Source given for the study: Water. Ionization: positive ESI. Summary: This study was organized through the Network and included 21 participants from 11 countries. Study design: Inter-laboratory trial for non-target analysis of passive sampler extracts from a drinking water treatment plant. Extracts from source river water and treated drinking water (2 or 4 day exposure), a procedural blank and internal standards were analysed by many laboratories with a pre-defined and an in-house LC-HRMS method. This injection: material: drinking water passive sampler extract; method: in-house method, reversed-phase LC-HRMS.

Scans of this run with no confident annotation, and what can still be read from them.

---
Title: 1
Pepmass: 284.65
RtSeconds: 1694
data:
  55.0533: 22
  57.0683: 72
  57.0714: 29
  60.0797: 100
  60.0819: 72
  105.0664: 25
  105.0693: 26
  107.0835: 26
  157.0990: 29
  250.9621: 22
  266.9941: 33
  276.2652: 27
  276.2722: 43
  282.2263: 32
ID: Formula: undetermined. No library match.

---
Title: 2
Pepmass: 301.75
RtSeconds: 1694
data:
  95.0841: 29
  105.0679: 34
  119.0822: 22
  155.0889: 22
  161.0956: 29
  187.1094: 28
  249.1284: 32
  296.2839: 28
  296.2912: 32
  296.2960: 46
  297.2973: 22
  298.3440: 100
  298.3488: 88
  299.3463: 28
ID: Formula: undetermined. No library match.

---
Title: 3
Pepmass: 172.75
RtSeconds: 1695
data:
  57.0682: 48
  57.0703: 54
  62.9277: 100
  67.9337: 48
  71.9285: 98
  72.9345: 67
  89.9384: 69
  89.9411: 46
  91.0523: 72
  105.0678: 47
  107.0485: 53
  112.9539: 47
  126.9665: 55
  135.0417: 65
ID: Formula: undetermined. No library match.

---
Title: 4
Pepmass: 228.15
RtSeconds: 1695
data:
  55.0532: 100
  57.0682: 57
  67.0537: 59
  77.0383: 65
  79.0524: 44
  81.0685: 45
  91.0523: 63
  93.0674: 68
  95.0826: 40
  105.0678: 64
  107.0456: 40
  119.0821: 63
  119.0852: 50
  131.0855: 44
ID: Fragments with one fitting formula: 131.0855 C10H11+, 119.0852 C9H11+, 77.0383 C6H5+. Formula: undetermined. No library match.

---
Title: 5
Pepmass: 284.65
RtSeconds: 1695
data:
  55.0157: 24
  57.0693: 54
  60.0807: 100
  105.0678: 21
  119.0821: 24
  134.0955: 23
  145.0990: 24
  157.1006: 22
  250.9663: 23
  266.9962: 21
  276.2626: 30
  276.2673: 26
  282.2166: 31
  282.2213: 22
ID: Fragments with one fitting formula: 60.0807 C3H10N+. Formula: undetermined. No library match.

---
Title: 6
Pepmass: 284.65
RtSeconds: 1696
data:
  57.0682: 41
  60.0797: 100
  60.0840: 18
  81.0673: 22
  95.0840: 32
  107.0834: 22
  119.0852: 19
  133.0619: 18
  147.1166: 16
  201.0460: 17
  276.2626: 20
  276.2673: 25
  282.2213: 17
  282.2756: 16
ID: Formula: undetermined. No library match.

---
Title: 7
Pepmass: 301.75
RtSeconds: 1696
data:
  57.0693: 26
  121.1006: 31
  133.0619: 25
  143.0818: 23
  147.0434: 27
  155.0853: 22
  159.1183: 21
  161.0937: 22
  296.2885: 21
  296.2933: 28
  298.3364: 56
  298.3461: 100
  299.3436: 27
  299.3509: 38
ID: Formula: undetermined. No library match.

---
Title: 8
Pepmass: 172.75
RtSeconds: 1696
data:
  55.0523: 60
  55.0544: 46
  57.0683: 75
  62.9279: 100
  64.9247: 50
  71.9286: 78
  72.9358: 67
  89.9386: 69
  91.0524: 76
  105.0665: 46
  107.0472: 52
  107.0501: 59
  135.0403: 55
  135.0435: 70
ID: Formula: undetermined. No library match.

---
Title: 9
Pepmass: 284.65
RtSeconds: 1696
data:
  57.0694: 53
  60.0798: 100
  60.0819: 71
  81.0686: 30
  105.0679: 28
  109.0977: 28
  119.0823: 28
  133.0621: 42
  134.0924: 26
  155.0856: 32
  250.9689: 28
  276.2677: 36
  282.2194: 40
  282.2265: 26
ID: Formula: undetermined. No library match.

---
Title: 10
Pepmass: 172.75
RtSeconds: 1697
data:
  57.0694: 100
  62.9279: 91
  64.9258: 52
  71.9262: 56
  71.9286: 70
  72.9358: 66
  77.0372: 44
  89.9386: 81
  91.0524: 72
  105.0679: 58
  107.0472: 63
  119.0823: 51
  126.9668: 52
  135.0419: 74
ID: Formula: undetermined. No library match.

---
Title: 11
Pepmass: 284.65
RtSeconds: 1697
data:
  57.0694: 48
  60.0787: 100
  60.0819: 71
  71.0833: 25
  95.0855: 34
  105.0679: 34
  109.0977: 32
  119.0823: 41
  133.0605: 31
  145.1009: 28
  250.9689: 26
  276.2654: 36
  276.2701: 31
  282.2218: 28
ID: Formula: undetermined. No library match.

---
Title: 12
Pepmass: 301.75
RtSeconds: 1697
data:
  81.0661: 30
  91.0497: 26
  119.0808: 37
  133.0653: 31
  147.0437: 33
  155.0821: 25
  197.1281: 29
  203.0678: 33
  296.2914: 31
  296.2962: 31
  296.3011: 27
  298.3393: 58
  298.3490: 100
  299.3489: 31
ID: Formula: undetermined. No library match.

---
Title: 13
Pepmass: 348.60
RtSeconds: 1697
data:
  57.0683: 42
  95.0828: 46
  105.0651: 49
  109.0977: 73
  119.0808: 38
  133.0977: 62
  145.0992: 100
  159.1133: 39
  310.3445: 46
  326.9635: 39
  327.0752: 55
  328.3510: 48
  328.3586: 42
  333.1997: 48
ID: Formula: undetermined. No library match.

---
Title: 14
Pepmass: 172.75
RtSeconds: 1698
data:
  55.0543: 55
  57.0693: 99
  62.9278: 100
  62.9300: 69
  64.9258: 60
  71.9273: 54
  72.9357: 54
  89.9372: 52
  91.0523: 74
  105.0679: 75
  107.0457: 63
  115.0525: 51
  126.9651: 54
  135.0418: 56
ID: Formula: undetermined. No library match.

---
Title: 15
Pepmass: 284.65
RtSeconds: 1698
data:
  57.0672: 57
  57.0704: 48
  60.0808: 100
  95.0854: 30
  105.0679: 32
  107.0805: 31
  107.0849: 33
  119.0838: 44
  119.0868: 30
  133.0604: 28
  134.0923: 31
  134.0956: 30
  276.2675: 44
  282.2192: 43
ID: Fragments with one fitting formula: 60.0808 C3H10N+, 57.0704 C4H9+. Formula: undetermined. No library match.

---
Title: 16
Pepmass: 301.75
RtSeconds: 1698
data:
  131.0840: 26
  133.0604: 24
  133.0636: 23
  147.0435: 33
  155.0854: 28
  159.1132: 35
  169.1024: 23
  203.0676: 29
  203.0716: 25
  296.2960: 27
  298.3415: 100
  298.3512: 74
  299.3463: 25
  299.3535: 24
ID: Formula: undetermined. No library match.

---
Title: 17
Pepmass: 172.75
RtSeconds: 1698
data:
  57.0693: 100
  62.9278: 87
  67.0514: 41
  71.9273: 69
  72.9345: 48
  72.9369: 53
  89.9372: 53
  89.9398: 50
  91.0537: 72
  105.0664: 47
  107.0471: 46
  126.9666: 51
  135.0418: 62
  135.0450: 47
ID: Formula: undetermined. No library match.

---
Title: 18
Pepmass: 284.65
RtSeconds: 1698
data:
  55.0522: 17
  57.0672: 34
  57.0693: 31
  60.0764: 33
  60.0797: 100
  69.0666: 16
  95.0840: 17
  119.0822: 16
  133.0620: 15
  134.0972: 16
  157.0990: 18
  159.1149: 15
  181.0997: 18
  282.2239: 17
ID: Formula: undetermined. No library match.

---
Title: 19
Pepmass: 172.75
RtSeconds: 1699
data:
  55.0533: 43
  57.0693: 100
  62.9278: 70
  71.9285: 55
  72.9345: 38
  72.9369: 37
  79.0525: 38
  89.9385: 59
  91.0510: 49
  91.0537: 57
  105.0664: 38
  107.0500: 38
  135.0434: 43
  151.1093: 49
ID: Formula: undetermined. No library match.

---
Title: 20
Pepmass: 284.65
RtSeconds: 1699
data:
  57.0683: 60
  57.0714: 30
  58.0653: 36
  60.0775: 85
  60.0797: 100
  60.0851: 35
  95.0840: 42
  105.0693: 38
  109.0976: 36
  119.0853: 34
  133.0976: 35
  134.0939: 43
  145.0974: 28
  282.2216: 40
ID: Fragments with one fitting formula: 58.0653 C3H8N+. Formula: undetermined. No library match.

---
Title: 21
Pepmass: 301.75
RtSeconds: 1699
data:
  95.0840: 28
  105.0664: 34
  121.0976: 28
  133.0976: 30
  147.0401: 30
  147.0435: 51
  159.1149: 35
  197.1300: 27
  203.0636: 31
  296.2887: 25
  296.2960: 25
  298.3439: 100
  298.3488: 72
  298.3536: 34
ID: Formula: undetermined. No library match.

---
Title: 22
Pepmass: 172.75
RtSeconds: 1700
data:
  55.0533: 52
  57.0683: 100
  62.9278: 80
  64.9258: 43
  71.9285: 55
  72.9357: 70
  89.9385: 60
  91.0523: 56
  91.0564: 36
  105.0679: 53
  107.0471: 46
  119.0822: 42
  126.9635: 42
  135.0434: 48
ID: Formula: undetermined. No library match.

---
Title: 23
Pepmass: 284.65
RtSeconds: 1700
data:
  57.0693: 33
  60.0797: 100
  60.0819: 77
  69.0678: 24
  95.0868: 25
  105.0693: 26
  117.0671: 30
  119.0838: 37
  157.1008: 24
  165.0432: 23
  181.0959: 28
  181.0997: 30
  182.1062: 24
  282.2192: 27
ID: Formula: undetermined. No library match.

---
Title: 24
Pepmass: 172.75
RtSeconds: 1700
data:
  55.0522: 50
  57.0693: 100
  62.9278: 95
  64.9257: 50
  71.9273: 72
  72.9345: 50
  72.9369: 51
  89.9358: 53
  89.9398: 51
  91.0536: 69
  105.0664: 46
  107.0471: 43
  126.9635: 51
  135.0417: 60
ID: Formula: undetermined. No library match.

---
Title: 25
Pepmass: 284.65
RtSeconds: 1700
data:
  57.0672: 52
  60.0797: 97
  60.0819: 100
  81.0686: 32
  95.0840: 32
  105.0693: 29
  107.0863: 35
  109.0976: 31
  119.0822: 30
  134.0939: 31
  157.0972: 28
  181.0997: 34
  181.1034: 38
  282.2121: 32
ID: Formula: undetermined. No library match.

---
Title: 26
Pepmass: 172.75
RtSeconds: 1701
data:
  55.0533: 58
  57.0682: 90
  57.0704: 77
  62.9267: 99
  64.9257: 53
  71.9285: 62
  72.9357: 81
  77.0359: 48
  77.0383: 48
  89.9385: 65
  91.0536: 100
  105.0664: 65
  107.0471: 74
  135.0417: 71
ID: Formula: undetermined. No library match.

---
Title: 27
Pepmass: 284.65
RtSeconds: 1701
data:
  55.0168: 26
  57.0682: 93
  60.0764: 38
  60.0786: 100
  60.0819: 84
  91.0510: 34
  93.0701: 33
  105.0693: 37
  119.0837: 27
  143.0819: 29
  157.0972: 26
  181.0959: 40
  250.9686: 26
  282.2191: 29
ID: Formula: undetermined. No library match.

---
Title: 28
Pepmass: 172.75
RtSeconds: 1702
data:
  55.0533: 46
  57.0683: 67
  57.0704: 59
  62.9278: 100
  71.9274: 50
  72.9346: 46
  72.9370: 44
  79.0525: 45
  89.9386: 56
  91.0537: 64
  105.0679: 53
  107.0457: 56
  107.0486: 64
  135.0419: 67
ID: Formula: undetermined. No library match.

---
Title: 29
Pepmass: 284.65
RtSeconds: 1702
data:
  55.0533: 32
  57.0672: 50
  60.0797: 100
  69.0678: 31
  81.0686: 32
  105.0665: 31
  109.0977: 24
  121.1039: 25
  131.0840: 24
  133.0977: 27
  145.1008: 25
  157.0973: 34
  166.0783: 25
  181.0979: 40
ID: Formula: undetermined. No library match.
